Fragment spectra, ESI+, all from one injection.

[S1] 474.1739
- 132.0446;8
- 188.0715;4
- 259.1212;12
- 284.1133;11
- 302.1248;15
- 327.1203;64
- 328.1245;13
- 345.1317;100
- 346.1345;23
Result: [M+H]+ of C20H23N7O7, probably Folinic acid, Nc1nc(=O)c2c([nH]1)NCC(CNc1ccc(C(=O)NC(CCC(=O)O)C(=O)O)cc1)N2C=O. Estimated probability 0.75. Retention time: 1.3 min.
Candidates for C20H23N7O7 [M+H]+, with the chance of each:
- Folinic acid, Nc1nc(=O)c2c([nH]1)NCC(CNc1ccc(C(=O)NC(CCC(=O)O)C(=O)O)cc1)N2C=O (75%)
- CN1C(=O)c2nc(N)nc(=O)n2CC1CNc1ccc(C(=O)NC(CCC(=O)O)C(=O)O)cc1 (5%)
- 10-Formyltetrahydrofolate, Nc1nc2c(c(=O)[nH]1)NC(CN(C=O)c1ccc(C(=O)NC(CCC(=O)O)C(=O)O)cc1)CN2 (3%)
- not listed (17%)
Annotated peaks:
- m/z 132.0446 C8H6NO+
- m/z 188.0715 C11H10NO2+
- m/z 259.1212 C13H15N4O2+
- m/z 345.1317 C15H17N6O4+

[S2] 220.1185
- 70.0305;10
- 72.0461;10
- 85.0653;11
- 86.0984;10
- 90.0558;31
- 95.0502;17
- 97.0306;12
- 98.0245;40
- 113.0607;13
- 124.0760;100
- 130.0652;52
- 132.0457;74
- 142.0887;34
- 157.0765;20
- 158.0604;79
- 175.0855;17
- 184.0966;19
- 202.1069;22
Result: [M+H]+ of C9H17NO5, probably pantothenic acid, CC(C)(CO)C(O)C(=O)NCCC(=O)O. Likely class: Organooxygen compounds. Estimated probability 0.80. Retention time: 0.6 min.
Candidates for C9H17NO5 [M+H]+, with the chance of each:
- pantothenic acid, CC(C)(CO)C(O)C(=O)NCCC(=O)O (80%)
- 3-[(3,5-dihydroxy-3-methylpentanoyl)amino]propanoic acid, CC(O)(CCO)CC(=O)NCCC(=O)O (3%)
- not listed (17%)
Annotated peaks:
- m/z 85.0653 C5H9O+
- m/z 90.0558 C3H8NO2+
- m/z 95.0502 C6H7O+
- m/z 98.0245 C4H4NO2+
- m/z 113.0607 C6H9O2+
- m/z 124.0760 C7H10NO+ loss of C2H8O4
- m/z 130.0652 C9H8N+ loss of H10O5
- m/z 132.0457 C8H6NO+ loss of CH12O4

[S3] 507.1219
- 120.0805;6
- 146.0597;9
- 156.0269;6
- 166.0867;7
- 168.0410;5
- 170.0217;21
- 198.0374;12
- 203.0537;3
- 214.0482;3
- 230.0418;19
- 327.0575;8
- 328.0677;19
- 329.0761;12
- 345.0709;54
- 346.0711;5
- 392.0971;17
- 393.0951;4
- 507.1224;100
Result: Precursor loses C6H10O5 to 345.0709, C6H12O6 to 327.0575. Small ions: 168.0410 C6H6N3O3+, 120.0805 C8H10N+. Formula: undetermined. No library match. Retention time: 0.6 min.

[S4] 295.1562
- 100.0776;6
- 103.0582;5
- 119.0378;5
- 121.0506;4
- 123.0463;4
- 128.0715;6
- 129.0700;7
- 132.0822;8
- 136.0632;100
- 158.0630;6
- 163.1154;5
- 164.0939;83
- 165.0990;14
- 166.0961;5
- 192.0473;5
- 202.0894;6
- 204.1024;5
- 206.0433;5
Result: Small ions: 132.0822 C9H10N+, 129.0700 C10H9+. Formula: undetermined. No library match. Retention time: 1.4 min.

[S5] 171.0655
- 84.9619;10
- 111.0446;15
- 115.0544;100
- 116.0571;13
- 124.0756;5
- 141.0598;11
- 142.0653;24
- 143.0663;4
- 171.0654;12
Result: Precursor loses C2H4O2 to 111.0446. Formula: undetermined. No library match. Retention time: 1.0 min.

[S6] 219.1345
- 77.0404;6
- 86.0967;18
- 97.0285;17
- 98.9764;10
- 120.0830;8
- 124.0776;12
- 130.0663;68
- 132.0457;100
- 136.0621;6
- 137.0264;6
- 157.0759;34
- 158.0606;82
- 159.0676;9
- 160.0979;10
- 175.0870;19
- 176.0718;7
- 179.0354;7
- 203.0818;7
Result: Ion formula C9H19N2O4+; adduct and structure open. Some main peaks are unassigned, so the spectrum may be mixed. Retention time: 0.6 min.

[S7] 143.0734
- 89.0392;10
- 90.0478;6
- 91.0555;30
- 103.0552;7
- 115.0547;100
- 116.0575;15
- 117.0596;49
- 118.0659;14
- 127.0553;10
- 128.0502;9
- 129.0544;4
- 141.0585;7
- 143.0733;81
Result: Small ions: 128.0502 C9H6N+, 127.0553 C10H7+, 115.0547 C9H7+, 103.0552 C8H7+, 91.0555 C7H7+, 89.0392 C7H5+. Possible markers: 91.0555 (benzyl or tropylium). Formula: undetermined. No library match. Retention time: 1.1 min.

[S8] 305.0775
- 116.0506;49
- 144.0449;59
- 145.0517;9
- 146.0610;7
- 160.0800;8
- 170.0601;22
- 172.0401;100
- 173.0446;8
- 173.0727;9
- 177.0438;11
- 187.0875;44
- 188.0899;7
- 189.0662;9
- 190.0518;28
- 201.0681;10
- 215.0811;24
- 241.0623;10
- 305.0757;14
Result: Tentatively 2-(2-oxo-1,2-dihydroquinoline-4-carboxamido)succinic acid, O=C(O)CC(NC(=O)c1cc(O)nc2ccccc12)C(=O)O or a related isomer (C14H12N2O6, [M+H]+). Likely class: Carboxylic acids and derivatives. Estimated probability 0.50. Retention time: 1.7 min.
Candidates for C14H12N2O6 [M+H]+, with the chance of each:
- 2-(2-oxo-1,2-dihydroquinoline-4-carboxamido)succinic acid, O=C(O)CC(NC(=O)c1cc(O)nc2ccccc12)C(=O)O (30%)
- not listed (70%)
Annotated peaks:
- m/z 116.0506 C8H6N+
- m/z 144.0449 C9H6NO+
- m/z 146.0610 C9H8NO+
- m/z 170.0601 C11H8NO+
- m/z 172.0401 C10H6NO2+
- m/z 173.0727 C10H9N2O+
- m/z 177.0438 C9H7NO3+•
- m/z 187.0875 C11H11N2O+
- m/z 189.0662 C10H9N2O2+
- m/z 190.0518 C10H8NO3+
- m/z 201.0681 C11H9N2O2+
- m/z 241.0623 C13H9N2O3+ loss of CH2O2 + H2O
- m/z 305.0757 C14H13N2O6+ (precursor)

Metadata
Species: Ceratotherium simum simum
Mass spectrometer: maXis
Study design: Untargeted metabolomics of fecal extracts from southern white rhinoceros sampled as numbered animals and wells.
Sample: method: C18 RP-UHPLC, positive mode, Bruker maXis Impact; extract: methanol; material: feces
Title: SD Zoo - TheWilds - Maxis
